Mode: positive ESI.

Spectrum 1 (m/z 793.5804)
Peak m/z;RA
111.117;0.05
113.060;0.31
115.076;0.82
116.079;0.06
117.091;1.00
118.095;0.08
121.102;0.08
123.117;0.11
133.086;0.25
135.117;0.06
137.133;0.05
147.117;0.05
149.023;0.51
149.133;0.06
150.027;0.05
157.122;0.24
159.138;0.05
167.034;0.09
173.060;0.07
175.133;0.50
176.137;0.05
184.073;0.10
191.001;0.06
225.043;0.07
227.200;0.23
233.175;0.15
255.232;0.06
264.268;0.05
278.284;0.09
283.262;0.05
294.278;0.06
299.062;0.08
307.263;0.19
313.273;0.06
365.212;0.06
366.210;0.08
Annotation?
By mass alone: 135.117 C10H15+, 123.117 C9H15+, 121.102 C9H13+, 117.091 C6H13O2+, 115.076 C6H11O2+, 113.060 C6H9O2+, 111.117 C8H15+. No confident formula. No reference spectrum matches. Observed at 50.1 min.

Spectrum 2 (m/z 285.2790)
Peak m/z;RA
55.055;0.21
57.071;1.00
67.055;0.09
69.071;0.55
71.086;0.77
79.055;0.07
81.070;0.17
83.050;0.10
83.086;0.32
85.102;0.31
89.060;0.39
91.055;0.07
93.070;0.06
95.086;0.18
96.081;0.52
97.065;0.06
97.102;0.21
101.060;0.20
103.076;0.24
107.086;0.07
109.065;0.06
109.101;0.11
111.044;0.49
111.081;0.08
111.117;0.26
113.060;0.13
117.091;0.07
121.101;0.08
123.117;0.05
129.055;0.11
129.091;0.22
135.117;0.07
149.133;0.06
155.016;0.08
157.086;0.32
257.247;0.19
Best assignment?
By mass alone: 117.091 C6H13O2+, 111.117 C8H15+, 103.076 C5H11O2+, 101.060 C5H9O2+, 97.102 C7H13+, 89.060 C4H9O2+, 85.102 C6H13+, 83.086 C6H11+, 83.050 C5H7O+, 81.070 C6H9+, 79.055 C6H7+, 71.086 C5H11+, 69.071 C5H9+, 67.055 C5H7+, 57.071 C4H9+, 55.055 C4H7+. Often a marker: 89.060 (polyethylene glycol unit); isomers are possible. No confident formula. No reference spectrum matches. Observed at 50.3 min.

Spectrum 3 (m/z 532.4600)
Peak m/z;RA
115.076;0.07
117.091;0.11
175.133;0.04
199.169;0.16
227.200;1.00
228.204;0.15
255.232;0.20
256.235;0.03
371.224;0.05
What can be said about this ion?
By mass alone: 117.091 C6H13O2+, 115.076 C6H11O2+. No confident formula. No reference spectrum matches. Observed at 50.3 min.

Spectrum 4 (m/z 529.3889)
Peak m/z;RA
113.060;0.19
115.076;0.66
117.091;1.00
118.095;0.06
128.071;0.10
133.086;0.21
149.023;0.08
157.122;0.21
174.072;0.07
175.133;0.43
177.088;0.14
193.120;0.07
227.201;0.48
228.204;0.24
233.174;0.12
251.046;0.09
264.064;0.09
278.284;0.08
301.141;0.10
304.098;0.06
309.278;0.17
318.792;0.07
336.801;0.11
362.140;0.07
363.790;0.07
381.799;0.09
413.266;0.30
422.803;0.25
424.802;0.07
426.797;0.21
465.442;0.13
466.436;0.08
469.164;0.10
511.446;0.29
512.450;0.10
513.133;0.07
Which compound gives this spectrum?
By mass alone: 117.091 C6H13O2+, 115.076 C6H11O2+, 113.060 C6H9O2+. No confident formula. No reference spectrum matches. Observed at 50.3 min.

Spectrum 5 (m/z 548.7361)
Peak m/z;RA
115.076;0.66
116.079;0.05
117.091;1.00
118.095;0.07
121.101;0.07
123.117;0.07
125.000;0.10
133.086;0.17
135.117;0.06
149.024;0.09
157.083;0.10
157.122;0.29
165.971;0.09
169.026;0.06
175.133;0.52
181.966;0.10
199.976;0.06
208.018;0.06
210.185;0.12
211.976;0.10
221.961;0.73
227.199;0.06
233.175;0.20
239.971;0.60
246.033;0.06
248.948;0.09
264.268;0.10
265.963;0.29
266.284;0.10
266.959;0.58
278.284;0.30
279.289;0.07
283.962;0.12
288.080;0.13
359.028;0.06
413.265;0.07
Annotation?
By mass alone: 169.026 C6H5N2O4+, 135.117 C10H15+, 123.117 C9H15+, 117.091 C6H13O2+, 115.076 C6H11O2+. No confident formula. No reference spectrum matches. Observed at 50.3 min.

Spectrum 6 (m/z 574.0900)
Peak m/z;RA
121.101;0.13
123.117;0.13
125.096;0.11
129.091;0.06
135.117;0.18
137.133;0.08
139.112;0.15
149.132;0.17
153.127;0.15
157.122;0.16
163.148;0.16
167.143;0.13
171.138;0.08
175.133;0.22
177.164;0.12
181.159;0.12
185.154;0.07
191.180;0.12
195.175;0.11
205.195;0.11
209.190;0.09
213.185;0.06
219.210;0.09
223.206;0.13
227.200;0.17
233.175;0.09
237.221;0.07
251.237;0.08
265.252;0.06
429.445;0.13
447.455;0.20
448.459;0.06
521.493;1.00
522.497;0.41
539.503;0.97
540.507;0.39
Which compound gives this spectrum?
By mass alone: 137.133 C10H17+, 123.117 C9H15+, 121.101 C9H13+. No confident formula. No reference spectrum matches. Observed at 50.3 min.

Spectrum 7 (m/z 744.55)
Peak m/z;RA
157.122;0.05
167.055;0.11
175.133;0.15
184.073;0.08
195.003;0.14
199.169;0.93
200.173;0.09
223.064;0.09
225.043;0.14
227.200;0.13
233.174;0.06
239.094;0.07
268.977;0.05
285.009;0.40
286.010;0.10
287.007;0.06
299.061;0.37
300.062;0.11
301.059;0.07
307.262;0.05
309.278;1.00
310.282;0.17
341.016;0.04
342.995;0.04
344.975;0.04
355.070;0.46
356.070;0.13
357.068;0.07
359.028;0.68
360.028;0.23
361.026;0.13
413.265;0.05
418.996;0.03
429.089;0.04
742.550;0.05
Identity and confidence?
Likely siloxane background ion. Observed at 50.3 min.

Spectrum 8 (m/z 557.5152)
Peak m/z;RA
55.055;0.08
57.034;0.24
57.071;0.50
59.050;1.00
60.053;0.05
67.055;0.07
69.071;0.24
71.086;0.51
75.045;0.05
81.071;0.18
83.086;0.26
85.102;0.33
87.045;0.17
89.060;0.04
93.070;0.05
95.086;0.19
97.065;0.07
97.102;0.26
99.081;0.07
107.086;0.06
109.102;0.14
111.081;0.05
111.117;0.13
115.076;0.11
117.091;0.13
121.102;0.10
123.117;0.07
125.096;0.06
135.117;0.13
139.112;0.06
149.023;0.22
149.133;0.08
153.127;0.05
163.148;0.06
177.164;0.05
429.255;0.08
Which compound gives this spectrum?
By mass alone: 135.117 C10H15+, 123.117 C9H15+, 121.102 C9H13+, 117.091 C6H13O2+, 115.076 C6H11O2+, 111.117 C8H15+, 109.102 C8H13+, 107.086 C8H11+, 99.081 C6H11O+, 97.102 C7H13+, 97.065 C6H9O+, 95.086 C7H11+, 87.045 C4H7O2+, 85.102 C6H13+, 83.086 C6H11+, 81.071 C6H9+, 75.045 C3H7O2+, 71.086 C5H11+, 69.071 C5H9+, 67.055 C5H7+, 59.050 C3H7O+, 57.071 C4H9+, 57.034 C3H5O+. No confident formula. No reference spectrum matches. Observed at 50.4 min.

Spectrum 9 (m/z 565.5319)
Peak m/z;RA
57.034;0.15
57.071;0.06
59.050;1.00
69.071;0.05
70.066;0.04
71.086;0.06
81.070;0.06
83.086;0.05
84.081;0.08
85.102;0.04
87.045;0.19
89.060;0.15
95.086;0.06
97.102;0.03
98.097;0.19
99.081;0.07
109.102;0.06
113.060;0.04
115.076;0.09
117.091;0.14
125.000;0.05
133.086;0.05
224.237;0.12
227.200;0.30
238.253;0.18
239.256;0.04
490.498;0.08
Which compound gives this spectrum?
By mass alone: 117.091 C6H13O2+, 115.076 C6H11O2+, 109.102 C8H13+, 99.081 C6H11O+, 98.097 C6H12N+, 95.086 C7H11+, 89.060 C4H9O2+, 87.045 C4H7O2+, 84.081 C5H10N+, 81.070 C6H9+, 71.086 C5H11+, 59.050 C3H7O+, 57.071 C4H9+, 57.034 C3H5O+. Often a marker: 89.060 (polyethylene glycol unit); isomers are possible. No confident formula. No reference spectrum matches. Observed at 50.4 min.

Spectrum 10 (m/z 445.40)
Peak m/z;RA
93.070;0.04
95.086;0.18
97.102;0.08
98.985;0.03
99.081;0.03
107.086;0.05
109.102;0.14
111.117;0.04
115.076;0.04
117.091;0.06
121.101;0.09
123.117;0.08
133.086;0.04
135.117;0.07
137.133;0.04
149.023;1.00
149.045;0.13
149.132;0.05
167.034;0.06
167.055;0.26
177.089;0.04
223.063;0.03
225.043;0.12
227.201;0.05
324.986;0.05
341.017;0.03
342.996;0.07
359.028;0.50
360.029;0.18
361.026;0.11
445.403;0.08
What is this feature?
By mass alone: 135.117 C10H15+, 123.117 C9H15+, 121.101 C9H13+, 117.091 C6H13O2+, 109.102 C8H13+, 97.102 C7H13+, 95.086 C7H11+. No confident formula. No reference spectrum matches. Observed at 50.4 min.

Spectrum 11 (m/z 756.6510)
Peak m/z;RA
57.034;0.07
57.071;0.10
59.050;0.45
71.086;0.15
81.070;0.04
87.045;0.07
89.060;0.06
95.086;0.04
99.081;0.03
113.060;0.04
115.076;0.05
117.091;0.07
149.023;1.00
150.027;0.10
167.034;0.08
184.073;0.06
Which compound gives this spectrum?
By mass alone: 117.091 C6H13O2+, 89.060 C4H9O2+, 87.045 C4H7O2+, 71.086 C5H11+, 59.050 C3H7O+, 57.071 C4H9+, 57.034 C3H5O+. No confident formula. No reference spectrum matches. Observed at 50.4 min.

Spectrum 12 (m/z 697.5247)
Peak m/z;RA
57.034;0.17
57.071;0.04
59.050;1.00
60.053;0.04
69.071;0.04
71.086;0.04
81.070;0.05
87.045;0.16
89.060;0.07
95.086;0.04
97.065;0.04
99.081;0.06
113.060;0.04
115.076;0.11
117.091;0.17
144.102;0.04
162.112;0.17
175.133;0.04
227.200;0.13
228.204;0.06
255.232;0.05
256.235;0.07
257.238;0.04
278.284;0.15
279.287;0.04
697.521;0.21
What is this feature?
By mass alone: 117.091 C6H13O2+, 115.076 C6H11O2+, 99.081 C6H11O+, 89.060 C4H9O2+, 87.045 C4H7O2+, 59.050 C3H7O+, 57.034 C3H5O+. No confident formula. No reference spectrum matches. Observed at 50.4 min.

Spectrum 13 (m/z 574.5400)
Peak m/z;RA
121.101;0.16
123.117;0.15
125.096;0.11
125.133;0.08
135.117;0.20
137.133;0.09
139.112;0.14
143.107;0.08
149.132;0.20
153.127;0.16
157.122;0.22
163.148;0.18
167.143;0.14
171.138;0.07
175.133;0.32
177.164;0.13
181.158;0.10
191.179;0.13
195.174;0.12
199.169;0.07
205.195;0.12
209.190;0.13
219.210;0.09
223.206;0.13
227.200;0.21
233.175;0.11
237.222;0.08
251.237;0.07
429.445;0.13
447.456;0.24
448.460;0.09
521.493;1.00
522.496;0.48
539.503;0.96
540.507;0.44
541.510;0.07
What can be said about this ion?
By mass alone: 125.133 C9H17+, 125.096 C8H13O+, 123.117 C9H15+, 121.101 C9H13+. No confident formula. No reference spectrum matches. Observed at 50.4 min.

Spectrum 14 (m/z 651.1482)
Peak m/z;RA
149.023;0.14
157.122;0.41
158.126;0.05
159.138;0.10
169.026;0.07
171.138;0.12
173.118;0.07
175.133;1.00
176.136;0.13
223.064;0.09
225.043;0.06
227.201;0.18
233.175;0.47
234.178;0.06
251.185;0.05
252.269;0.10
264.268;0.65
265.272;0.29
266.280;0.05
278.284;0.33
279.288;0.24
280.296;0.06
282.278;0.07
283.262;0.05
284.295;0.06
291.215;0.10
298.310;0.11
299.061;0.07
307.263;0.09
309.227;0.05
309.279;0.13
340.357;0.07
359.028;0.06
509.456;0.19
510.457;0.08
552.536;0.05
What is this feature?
By mass alone: 169.026 C6H5N2O4+, 159.138 C9H19O2+. No confident formula. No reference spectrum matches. Observed at 50.4 min.

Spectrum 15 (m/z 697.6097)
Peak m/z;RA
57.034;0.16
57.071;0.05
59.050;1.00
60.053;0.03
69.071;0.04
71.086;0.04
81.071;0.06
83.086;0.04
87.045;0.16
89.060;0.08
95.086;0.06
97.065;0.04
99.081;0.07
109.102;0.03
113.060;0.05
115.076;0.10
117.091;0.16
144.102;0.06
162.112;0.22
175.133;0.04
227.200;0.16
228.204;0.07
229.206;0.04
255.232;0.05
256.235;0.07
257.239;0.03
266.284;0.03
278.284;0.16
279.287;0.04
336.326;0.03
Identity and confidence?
By mass alone: 117.091 C6H13O2+, 115.076 C6H11O2+, 99.081 C6H11O+, 95.086 C7H11+, 89.060 C4H9O2+, 87.045 C4H7O2+, 81.071 C6H9+, 59.050 C3H7O+, 57.034 C3H5O+. No confident formula. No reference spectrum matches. Observed at 50.4 min.

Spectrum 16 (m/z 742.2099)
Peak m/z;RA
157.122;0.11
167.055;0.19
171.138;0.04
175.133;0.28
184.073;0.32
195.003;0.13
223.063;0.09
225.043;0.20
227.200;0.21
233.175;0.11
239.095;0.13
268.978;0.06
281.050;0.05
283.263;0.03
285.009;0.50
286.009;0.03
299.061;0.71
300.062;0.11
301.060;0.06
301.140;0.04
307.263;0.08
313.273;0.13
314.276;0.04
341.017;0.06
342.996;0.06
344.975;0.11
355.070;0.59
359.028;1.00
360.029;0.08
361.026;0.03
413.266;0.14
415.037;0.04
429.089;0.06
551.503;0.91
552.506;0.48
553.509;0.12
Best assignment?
Likely siloxane background ion. Observed at 50.5 min.

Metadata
Sample origin: Theonella swinhoei
MS platform: Q Exactive
Preparation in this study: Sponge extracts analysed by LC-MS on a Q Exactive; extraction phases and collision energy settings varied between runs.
Project: Theonella swinhoei (white chemotype)
Repository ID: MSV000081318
